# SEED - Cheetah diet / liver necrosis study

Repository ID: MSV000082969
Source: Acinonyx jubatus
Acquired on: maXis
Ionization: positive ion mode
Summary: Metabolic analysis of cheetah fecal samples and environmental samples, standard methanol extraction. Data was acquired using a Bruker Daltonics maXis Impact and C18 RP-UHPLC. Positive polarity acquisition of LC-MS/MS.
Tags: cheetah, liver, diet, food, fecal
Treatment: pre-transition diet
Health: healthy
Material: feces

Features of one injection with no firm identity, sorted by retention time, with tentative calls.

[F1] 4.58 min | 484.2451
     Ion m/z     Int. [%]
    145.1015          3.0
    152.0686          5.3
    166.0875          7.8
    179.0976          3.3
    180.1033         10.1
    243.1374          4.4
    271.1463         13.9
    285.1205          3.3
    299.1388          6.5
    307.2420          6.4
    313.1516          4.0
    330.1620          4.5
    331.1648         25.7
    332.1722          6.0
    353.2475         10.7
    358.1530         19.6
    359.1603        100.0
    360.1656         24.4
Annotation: Composition C26H34N3O6+; not identified further. Class: Tetrapyrroles and derivatives. A better scan would help confirm this. (p = 0.92).
Annotated peaks: 359.1603 = C19H23N2O5+; 358.1530 = C19H22N2O5+•; 353.2475 = C24H33O2+; 331.1648 = C18H23N2O4+; 307.2420 = C23H31+; 299.1388 = C17H19N2O3+; 271.1463 = C16H19N2O2+; 180.1033 = C10H14NO2+; 166.0875 = C9H12NO2+

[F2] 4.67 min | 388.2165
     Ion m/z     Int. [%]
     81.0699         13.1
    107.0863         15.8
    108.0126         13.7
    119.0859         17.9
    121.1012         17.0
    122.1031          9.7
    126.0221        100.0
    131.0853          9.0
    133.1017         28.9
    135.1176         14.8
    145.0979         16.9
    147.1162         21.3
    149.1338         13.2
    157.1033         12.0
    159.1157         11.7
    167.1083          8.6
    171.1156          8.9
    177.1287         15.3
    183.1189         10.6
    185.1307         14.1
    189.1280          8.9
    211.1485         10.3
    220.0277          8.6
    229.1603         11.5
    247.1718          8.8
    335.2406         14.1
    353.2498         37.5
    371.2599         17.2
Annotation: By mass alone: 149.1338 C11H17+, 135.1176 C10H15+, 133.1017 C10H13+, 131.0853 C10H11+, 121.1012 C9H13+, 119.0859 C9H11+, 107.0863 C8H11+, 81.0699 C6H9+.

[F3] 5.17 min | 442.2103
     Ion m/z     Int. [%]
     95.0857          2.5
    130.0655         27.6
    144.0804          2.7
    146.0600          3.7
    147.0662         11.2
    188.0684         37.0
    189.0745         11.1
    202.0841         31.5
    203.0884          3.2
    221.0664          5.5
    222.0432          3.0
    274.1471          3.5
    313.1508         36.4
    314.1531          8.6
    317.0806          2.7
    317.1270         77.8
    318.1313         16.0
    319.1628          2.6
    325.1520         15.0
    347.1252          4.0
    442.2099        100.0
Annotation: Ion C25H29N3NaO3+, likely [M+Na]+ of C25H29N3O3; structure open. (p = 0.77).
Annotated peaks: 442.2099 = C25H29N3NaO3+ precursor; 325.1520 = C17H22N2NaO3+; 317.1270 = C18H18N2NaO2+; 202.0841 = C10H13NNaO2+; 188.0684 = C9H11NNaO2+; 146.0600 = C9H8NO+; 130.0655 = C9H8N+

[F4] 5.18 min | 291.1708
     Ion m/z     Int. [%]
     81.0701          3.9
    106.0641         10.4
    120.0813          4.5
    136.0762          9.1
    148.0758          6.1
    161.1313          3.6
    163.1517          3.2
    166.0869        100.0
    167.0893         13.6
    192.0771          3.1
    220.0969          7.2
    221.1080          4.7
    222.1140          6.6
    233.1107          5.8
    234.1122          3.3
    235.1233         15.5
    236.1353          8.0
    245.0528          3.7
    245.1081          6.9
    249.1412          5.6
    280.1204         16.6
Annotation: Best ion formula, uncertain: C16H23N2O3+. (p = 0.59).
Annotated peaks: 222.1140 = C12H16NO3+ (C4H7N lost); 221.1080 = C15H13N2+ (CH10O3 lost); 220.0969 = C12H14NO3+ (C4H9N lost); 166.0869 = C9H12NO2+; 148.0758 = C9H10NO+; 136.0762 = C8H10NO+; 120.0813 = C8H10N+

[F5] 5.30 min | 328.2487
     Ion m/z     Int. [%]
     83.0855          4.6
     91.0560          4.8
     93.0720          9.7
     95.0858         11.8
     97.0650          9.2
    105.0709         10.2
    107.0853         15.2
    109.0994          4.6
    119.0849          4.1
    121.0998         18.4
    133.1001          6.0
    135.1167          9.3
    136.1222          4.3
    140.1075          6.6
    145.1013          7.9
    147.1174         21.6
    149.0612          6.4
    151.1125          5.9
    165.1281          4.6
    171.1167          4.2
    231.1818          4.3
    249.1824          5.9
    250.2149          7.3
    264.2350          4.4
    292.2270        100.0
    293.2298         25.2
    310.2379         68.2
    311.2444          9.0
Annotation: A weak lead: NAE 16:2;O2, C18H33NO4, [M+H]+. (p = 0.64).
Annotated peaks: 310.2379 = C18H32NO3+ (H2O lost); 292.2270 = C18H30NO2+ (2 H2O lost); 171.1167 = C13H15+; 165.1281 = C11H17O+; 151.1125 = C10H15O+; 147.1174 = C11H15+; 145.1013 = C11H13+; 140.1075 = C8H14NO+; 135.1167 = C10H15+; 107.0853 = C8H11+; 105.0709 = C8H9+; 97.0650 = C6H9O+; 95.0858 = C7H11+; 83.0855 = C6H11+

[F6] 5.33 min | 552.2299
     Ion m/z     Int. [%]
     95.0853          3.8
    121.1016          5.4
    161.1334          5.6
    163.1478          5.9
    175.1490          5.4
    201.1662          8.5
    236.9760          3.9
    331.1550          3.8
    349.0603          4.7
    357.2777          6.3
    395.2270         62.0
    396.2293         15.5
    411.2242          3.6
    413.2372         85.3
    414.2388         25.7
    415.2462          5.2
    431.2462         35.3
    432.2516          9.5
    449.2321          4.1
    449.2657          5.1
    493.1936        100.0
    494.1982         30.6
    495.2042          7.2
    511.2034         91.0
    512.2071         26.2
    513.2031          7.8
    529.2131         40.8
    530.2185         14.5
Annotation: By mass alone: 163.1478 C12H19+, 161.1334 C12H17+, 121.1016 C9H13+.

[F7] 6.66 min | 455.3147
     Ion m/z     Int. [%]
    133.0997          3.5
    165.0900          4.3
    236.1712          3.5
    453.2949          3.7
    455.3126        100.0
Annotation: Best ion formula, uncertain: C27H44NaO4+. A better scan would help confirm this. (p = 0.76).
Ranked candidates for C27H44O4 [M+Na]+: Calcitetrol, C=C1C(=CC=C2CCCC3(C)C2CCC3C(C)CCC(O)C(C)(C)O)CC(O)CC1O: 0.19; not listed: 0.81
Annotated peaks: 455.3126 = C27H44NaO4+ precursor; 165.0900 = C8H14NaO2+

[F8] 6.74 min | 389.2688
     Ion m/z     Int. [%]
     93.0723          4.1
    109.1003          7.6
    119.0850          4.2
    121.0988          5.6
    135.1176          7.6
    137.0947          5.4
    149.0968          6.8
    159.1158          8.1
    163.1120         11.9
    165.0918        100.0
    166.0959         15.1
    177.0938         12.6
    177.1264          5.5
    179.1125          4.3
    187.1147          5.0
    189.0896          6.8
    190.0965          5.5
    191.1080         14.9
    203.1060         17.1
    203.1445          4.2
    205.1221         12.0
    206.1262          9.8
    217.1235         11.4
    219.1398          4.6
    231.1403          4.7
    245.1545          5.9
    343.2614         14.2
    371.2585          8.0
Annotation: Ion C24H37O4+, likely [M+H]+ of C24H36O4; structure open. (p = 0.87).
Ranked candidates for C24H36O4 [M+H]+: CC(=CCCC(C)CCCC1(C)CCc2c(C)c(O)c(C)c(C)c2O1)C(=O)O (in silico): 0.15; not listed: 0.85
Annotated peaks: 371.2585 = C24H35O3+ (H2O lost); 245.1545 = C16H21O2+; 219.1398 = C14H19O2+; 217.1235 = C14H17O2+; 205.1221 = C13H17O2+; 203.1445 = C14H19O+; 191.1080 = C12H15O2+; 165.0918 = C10H13O2+; 163.1120 = C11H15O+; 149.0968 = C10H13O+; 135.1176 = C10H15+; 119.0850 = C9H11+

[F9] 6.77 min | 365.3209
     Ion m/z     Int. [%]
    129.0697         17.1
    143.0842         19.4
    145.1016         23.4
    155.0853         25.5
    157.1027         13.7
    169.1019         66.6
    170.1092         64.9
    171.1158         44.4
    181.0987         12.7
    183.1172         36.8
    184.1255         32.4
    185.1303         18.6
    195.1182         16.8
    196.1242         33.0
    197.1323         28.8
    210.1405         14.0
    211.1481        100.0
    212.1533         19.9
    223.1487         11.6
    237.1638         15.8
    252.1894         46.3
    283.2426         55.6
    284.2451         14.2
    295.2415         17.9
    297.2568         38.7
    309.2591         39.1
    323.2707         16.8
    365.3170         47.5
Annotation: Best ion formula, uncertain: C27H41+. (p = 0.75).
Ranked candidates: Cc1cc2c(c3c1C(C(C)CCCC(C)C)CC3)CCC1CC(O)CCC21C as [M+H-H2O]+: 0.09; Cc1c2c(cc3c1CCC1(C)C3CCC1C(C)CCCC(C)C)C=CCC2 as [M+H]+: 0.05; not listed: 0.86
Annotated peaks: 309.2591 = C23H33+ (C4H8 lost); 295.2415 = C22H31+ (C5H10 lost); 283.2426 = C21H31+ (C6H10 lost); 252.1894 = C19H24+•; 237.1638 = C18H21+; 223.1487 = C17H19+; 211.1481 = C16H19+; 210.1405 = C16H18+•; 197.1323 = C15H17+; 196.1242 = C15H16+•; 195.1182 = C15H15+; 184.1255 = C14H16+•; 183.1172 = C14H15+; 170.1092 = C13H14+•; 169.1019 = C13H13+; 157.1027 = C12H13+; 155.0853 = C12H11+; 145.1016 = C11H13+; 129.0697 = C10H9+

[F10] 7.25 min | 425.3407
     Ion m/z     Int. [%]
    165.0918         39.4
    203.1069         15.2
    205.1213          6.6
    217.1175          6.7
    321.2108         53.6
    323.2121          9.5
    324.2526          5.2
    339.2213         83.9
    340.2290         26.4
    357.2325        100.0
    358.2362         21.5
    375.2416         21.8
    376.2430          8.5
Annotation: Best ion formula, uncertain: C29H45O2+. Some main peaks are unassigned, so the spectrum may be mixed.

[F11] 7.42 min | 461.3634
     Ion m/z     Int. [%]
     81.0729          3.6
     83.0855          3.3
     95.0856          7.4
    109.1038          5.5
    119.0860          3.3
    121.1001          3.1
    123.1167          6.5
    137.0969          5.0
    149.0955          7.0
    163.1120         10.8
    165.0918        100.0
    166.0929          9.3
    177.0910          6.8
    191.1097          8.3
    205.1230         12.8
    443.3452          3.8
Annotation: Ion C29H49O4+, likely [M+H]+ of C29H48O4; structure open. Class: Prenol lipids. (p = 0.83).
Ranked candidates for C29H48O4 [M+H]+: 13'-carboxy-alpha-tocopherol, Cc1c(C)c2c(c(C)c1O)CCC(C)(CCCC(C)CCCC(C)CCCC(C)C(=O)O)O2: 0.55; not listed: 0.45
Annotated peaks: 205.1230 = C13H17O2+; 177.0910 = C11H13O2+; 165.0918 = C10H13O2+; 163.1120 = C11H15O+; 137.0969 = C9H13O+; 123.1167 = C9H15+; 95.0856 = C7H11+

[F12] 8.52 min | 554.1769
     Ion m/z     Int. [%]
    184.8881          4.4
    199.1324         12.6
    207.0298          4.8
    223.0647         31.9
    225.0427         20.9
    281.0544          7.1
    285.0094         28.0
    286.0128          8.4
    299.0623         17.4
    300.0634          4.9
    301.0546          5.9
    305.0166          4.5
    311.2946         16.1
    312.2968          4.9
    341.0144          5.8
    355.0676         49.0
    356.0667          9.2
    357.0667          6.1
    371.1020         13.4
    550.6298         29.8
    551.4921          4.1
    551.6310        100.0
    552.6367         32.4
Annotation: Reads as siloxane background ion. (p = 0.95)

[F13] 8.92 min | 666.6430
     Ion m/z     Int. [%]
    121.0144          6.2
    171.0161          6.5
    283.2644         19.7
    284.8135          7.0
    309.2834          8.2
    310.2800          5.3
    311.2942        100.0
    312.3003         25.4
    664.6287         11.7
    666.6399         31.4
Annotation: Candidate ion formulas, none certain: C42H84NO4+ (50% of fragment height).

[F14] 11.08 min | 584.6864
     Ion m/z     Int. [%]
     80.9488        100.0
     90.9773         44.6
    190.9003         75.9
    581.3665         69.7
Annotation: Reads as inorganic or metal-containing ion. (p = 0.65)

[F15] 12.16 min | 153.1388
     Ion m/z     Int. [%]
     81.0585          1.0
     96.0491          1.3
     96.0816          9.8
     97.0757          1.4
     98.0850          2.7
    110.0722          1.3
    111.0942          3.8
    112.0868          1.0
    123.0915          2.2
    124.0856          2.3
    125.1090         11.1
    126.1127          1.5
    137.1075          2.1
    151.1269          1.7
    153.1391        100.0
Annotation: Composition C9H17N2+; not identified further. A better scan would help confirm this.

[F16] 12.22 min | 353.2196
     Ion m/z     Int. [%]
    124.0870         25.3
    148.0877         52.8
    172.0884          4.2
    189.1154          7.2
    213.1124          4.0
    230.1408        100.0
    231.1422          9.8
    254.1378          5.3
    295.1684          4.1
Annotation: Reads as magnesium adduct ion (MgC13H35N3O4S+). A better scan would help confirm this. (p = 0.62)
